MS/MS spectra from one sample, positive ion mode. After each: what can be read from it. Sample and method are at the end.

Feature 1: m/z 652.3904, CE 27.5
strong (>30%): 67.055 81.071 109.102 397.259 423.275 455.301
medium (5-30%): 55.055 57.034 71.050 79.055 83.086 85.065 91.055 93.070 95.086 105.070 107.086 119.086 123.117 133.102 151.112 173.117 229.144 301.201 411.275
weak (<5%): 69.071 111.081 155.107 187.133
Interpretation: Small ions: 173.117 C9H17O3+, 151.112 C10H15O+, 133.102 C10H13+, 123.117 C9H15+, 119.086 C9H11+, 109.102 C8H13+, 107.086 C8H11+, 105.070 C8H9+, 95.086 C7H11+, 93.070 C7H9+, 91.055 C7H7+, 85.065 C5H9O+, 83.086 C6H11+.

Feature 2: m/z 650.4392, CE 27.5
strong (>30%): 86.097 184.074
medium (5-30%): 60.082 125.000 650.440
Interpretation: Probably PC 25:1;O, C33H65NO9P, as [M]+. (p = 0.70).
Fragment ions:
60.082 = C3H10N+
86.097 = C5H12N+
125.000 = C2H6O4P+
184.074 = C5H15NO4P+
650.440 = precursor

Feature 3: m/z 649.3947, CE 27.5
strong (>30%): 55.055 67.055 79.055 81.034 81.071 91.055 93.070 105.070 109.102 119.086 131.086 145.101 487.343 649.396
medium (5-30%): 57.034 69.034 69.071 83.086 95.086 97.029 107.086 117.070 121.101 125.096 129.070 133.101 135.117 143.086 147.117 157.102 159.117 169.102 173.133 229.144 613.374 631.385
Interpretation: Neutral losses: H2O to 631.385, 2 H2O to 613.374, C6H10O5 to 487.343. Small ions: 173.133 C13H17+, 169.102 C13H13+, 159.117 C12H15+, 157.102 C12H13+, 147.117 C11H15+, 145.101 C11H13+, 143.086 C11H11+, 135.117 C10H15+, 133.101 C10H13+, 131.086 C10H11+, 129.070 C10H9+, 125.096 C8H13O+, 121.101 C9H13+, 119.086 C9H11+, 117.070 C9H9+, 109.102 C8H13+, 107.086 C8H11+, 105.070 C8H9+, 97.029 C5H5O2+, 95.086 C7H11+, 93.070 C7H9+, 91.055 C7H7+.

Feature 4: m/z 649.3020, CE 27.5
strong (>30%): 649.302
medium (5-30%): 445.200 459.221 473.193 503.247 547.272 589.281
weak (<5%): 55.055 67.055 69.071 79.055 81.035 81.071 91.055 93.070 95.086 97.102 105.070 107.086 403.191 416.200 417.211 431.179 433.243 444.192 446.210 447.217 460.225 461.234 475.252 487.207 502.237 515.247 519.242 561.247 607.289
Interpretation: Neutral losses: C2H4O2 to 589.281. Small ions: 107.086 C8H11+, 105.070 C8H9+, 97.102 C7H13+, 95.086 C7H11+, 93.070 C7H9+, 91.055 C7H7+, 79.055 C6H7+.

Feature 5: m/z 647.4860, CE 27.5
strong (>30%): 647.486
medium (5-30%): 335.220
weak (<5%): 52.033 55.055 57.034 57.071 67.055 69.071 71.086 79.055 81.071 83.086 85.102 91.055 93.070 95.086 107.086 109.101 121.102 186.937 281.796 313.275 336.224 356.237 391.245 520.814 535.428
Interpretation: Ion formula probably C37H68NaO7+.
Fragment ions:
55.055 = C4H7+
57.034 = C3H5O+
57.071 = C4H9+
67.055 = C5H7+
69.071 = C5H9+
71.086 = C5H11+
79.055 = C6H7+
81.071 = C6H9+
83.086 = C6H11+
85.102 = C6H13+
91.055 = C7H7+
93.070 = C7H9+
95.086 = C7H11+
107.086 = C8H11+
109.101 = C8H13+
121.102 = C9H13+
313.275 = C19H37O3+
335.220 = C18H32NaO4+
391.245 = C21H36NaO5+
647.486 = precursor

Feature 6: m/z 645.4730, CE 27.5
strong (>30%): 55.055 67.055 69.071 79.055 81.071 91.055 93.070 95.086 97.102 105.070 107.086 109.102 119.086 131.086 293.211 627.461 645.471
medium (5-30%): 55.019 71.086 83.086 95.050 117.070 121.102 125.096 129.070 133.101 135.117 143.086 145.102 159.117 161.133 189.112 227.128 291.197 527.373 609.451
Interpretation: Ion formula probably C39H65O7+. (p = 0.55).
Fragment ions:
55.019 = C3H3O+
55.055 = C4H7+
67.055 = C5H7+
69.071 = C5H9+
71.086 = C5H11+
79.055 = C6H7+
81.071 = C6H9+
83.086 = C6H11+
91.055 = C7H7+
93.070 = C7H9+
95.050 = C6H7O+
95.086 = C7H11+
97.102 = C7H13+
105.070 = C8H9+
107.086 = C8H11+
109.102 = C8H13+
117.070 = C9H9+
119.086 = C9H11+
121.102 = C9H13+
125.096 = C8H13O+
129.070 = C10H9+
131.086 = C10H11+
133.101 = C10H13+
135.117 = C10H15+
143.086 = C11H11+
145.102 = C11H13+
159.117 = C12H15+
161.133 = C12H17+
189.112 = C9H17O4+
227.128 = C12H19O4+
293.211 = C18H29O3+
527.373 = C33H51O5+
609.451 = C39H61O5+
627.461 = C39H63O6+
645.471 = precursor

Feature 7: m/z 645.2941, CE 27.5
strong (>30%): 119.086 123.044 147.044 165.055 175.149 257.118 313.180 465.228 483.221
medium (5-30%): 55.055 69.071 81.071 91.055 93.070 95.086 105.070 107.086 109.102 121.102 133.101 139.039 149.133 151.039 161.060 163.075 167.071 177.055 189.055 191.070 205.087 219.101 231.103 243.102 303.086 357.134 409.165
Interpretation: Ion C34H45O12+, likely [M+H]+ of C34H44O12; structure open. (p = 0.71).
Fragment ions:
55.055 = C4H7+
69.071 = C5H9+
81.071 = C6H9+
91.055 = C7H7+
93.070 = C7H9+
95.086 = C7H11+
105.070 = C8H9+
107.086 = C8H11+
109.102 = C8H13+
119.086 = C9H11+
121.102 = C9H13+
123.044 = C7H7O2+
133.101 = C10H13+
139.039 = C7H7O3+
147.044 = C9H7O2+
149.133 = C11H17+
151.039 = C8H7O3+
161.060 = C10H9O2+
163.075 = C10H11O2+
165.055 = C9H9O3+
167.071 = C9H11O3+
175.149 = C13H19+
177.055 = C10H9O3+
189.055 = C11H9O3+
191.070 = C11H11O3+
205.087 = C12H13O3+
219.101 = C13H15O3+
231.103 = C14H15O3+
243.102 = C15H15O3+
257.118 = C16H17O3+
303.086 = C16H15O6+
313.180 = C20H25O3+
357.134 = C20H21O6+
409.165 = C24H25O6+
465.228 = C28H33O6+

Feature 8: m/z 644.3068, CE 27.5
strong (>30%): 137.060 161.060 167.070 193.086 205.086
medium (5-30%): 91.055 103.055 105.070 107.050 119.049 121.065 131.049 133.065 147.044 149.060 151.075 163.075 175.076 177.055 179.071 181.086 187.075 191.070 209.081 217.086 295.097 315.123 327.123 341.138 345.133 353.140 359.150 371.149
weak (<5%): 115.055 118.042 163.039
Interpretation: Ion formula probably C34H46NO11+. (p = 0.61).
Fragment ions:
91.055 = C7H7+
103.055 = C8H7+
105.070 = C8H9+
107.050 = C7H7O+
115.055 = C9H7+
119.049 = C8H7O+
121.065 = C8H9O+
131.049 = C9H7O+
133.065 = C9H9O+
137.060 = C8H9O2+
147.044 = C9H7O2+
149.060 = C9H9O2+
151.075 = C9H11O2+
161.060 = C10H9O2+
163.039 = C9H7O3+
163.075 = C10H11O2+
167.070 = C9H11O3+
175.076 = C11H11O2+
177.055 = C10H9O3+
179.071 = C10H11O3+
181.086 = C10H13O3+
187.075 = C12H11O2+
191.070 = C11H11O3+
193.086 = C11H13O3+
205.086 = C12H13O3+
209.081 = C11H13O4+
217.086 = C13H13O3+
295.097 = C18H15O4+
315.123 = C18H19O5+
327.123 = C19H19O5+
341.138 = C20H21O5+
345.133 = C19H21O6+
359.150 = C20H23O6+
371.149 = C21H23O6+

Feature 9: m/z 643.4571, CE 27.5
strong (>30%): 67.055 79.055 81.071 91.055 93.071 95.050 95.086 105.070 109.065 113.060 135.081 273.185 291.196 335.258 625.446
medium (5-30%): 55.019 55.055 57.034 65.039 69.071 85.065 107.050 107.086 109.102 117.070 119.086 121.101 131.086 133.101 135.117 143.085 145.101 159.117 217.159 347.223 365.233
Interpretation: Ion formula probably C39H63O7+. (p = 0.89).
Fragment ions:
55.019 = C3H3O+
55.055 = C4H7+
57.034 = C3H5O+
65.039 = C5H5+
67.055 = C5H7+
69.071 = C5H9+
79.055 = C6H7+
81.071 = C6H9+
85.065 = C5H9O+
91.055 = C7H7+
93.071 = C7H9+
95.050 = C6H7O+
95.086 = C7H11+
105.070 = C8H9+
107.050 = C7H7O+
107.086 = C8H11+
109.065 = C7H9O+
109.102 = C8H13+
113.060 = C6H9O2+
117.070 = C9H9+
119.086 = C9H11+
121.101 = C9H13+
131.086 = C10H11+
133.101 = C10H13+
135.081 = C9H11O+
135.117 = C10H15+
143.085 = C11H11+
145.101 = C11H13+
159.117 = C12H15+
217.159 = C15H21O+
273.185 = C18H25O2+
291.196 = C18H27O3+
335.258 = C21H35O3+
347.223 = C21H31O4+
365.233 = C21H33O5+
625.446 = C39H61O6+

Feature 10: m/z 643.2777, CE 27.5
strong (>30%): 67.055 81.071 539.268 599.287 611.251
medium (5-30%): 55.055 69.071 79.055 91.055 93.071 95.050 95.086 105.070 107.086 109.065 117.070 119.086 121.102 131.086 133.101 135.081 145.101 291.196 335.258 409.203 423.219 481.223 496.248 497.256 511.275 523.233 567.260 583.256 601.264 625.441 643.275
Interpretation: Neutral losses: CH4O to 611.251, CO2 to 599.287, C2H4O2 to 583.256. Small ions: 145.101 C11H13+, 135.081 C9H11O+, 133.101 C10H13+, 131.086 C10H11+, 121.102 C9H13+, 119.086 C9H11+, 117.070 C9H9+, 109.065 C7H9O+, 107.086 C8H11+, 105.070 C8H9+, 95.086 C7H11+, 95.050 C6H7O+, 93.071 C7H9+.

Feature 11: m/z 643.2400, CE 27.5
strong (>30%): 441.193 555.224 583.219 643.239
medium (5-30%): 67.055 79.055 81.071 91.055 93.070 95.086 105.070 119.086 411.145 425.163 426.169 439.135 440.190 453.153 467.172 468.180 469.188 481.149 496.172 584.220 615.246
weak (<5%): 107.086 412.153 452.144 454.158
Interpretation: Ion formula probably C34H35N4O9+. (p = 0.81).
Fragment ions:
67.055 = C5H7+
79.055 = C6H7+
81.071 = C6H9+
91.055 = C7H7+
93.070 = C7H9+
95.086 = C7H11+
105.070 = C8H9+
107.086 = C8H11+
119.086 = C9H11+
441.193 = C26H25N4O3+
453.153 = C23H23N3O7+•
496.172 = C25H26N3O8+
555.224 = C31H31N4O6+
583.219 = C32H31N4O7+
615.246 = C33H35N4O8+
643.239 = precursor

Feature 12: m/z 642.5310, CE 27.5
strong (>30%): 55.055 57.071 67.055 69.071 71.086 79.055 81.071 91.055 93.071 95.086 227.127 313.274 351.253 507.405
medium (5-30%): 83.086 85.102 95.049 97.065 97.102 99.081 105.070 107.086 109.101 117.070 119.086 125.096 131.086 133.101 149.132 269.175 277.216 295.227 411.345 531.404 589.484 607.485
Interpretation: Small ions: 149.132 C11H17+, 133.101 C10H13+, 131.086 C10H11+, 125.096 C8H13O+, 119.086 C9H11+, 117.070 C9H9+, 109.101 C8H13+, 107.086 C8H11+, 105.070 C8H9+, 99.081 C6H11O+, 97.102 C7H13+, 97.065 C6H9O+, 95.086 C7H11+, 95.049 C6H7O+, 93.071 C7H9+, 91.055 C7H7+, 83.086 C6H11+.

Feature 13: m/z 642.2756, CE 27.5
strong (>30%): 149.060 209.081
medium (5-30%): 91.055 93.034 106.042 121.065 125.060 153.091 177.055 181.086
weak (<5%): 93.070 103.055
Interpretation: Ion C30H44NO14+, likely [M+NH4]+ of C30H40O14; structure open. (p = 0.87).
Fragment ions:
91.055 = C7H7+
93.034 = C6H5O+
93.070 = C7H9+
103.055 = C8H7+
106.042 = C7H6O+•
121.065 = C8H9O+
125.060 = C7H9O2+
149.060 = C9H9O2+
153.091 = C9H13O2+
177.055 = C10H9O3+
181.086 = C10H13O3+
209.081 = C11H13O4+

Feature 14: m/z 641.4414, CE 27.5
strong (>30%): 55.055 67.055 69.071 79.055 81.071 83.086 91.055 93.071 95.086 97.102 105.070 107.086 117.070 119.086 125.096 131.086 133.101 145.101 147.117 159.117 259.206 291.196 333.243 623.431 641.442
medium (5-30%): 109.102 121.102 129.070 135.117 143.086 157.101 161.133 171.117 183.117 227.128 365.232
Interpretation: Neutral losses: H2O to 623.431. Small ions: 171.117 C13H15+, 161.133 C12H17+, 159.117 C12H15+, 157.101 C12H13+, 147.117 C11H15+, 145.101 C11H13+, 143.086 C11H11+, 135.117 C10H15+, 133.101 C10H13+, 131.086 C10H11+, 129.070 C10H9+, 125.096 C8H13O+, 121.102 C9H13+, 119.086 C9H11+, 117.070 C9H9+, 109.102 C8H13+, 107.086 C8H11+, 105.070 C8H9+, 97.102 C7H13+, 95.086 C7H11+, 93.071 C7H9+, 91.055 C7H7+.

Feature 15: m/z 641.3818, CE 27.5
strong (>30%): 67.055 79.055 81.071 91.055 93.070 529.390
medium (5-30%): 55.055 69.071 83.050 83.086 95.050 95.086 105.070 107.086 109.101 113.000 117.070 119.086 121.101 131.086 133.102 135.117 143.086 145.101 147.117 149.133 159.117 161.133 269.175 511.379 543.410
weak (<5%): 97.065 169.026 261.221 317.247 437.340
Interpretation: Small ions: 161.133 C12H17+, 159.117 C12H15+, 149.133 C11H17+, 147.117 C11H15+, 145.101 C11H13+, 143.086 C11H11+, 135.117 C10H15+, 133.102 C10H13+, 131.086 C10H11+, 121.101 C9H13+, 119.086 C9H11+, 117.070 C9H9+, 109.101 C8H13+, 107.086 C8H11+, 105.070 C8H9+, 93.070 C7H9+, 91.055 C7H7+, 83.086 C6H11+, 83.050 C5H7O+.

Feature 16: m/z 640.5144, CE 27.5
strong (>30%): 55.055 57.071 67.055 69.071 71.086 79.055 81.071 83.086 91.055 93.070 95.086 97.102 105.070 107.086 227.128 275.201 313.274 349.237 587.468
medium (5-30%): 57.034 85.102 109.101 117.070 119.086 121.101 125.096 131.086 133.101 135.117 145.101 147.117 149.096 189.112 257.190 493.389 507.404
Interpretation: Ion formula probably C37H70NO7+.
Fragment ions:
55.055 = C4H7+
57.034 = C3H5O+
57.071 = C4H9+
67.055 = C5H7+
69.071 = C5H9+
71.086 = C5H11+
79.055 = C6H7+
81.071 = C6H9+
83.086 = C6H11+
85.102 = C6H13+
91.055 = C7H7+
93.070 = C7H9+
95.086 = C7H11+
97.102 = C7H13+
105.070 = C8H9+
107.086 = C8H11+
109.101 = C8H13+
117.070 = C9H9+
119.086 = C9H11+
121.101 = C9H13+
125.096 = C8H13O+
131.086 = C10H11+
133.101 = C10H13+
135.117 = C10H15+
145.101 = C11H13+
147.117 = C11H15+
149.096 = C10H13O+
189.112 = C9H17O4+
227.128 = C12H19O4+
257.190 = C18H25O+
275.201 = C18H27O2+
313.274 = C19H37O3+
349.237 = C21H33O4+
493.389 = C30H53O5+
507.404 = C31H55O5+
587.468 = C37H63O5+

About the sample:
Study organism: Saraca dives
Instrument: Q Exactive
Project: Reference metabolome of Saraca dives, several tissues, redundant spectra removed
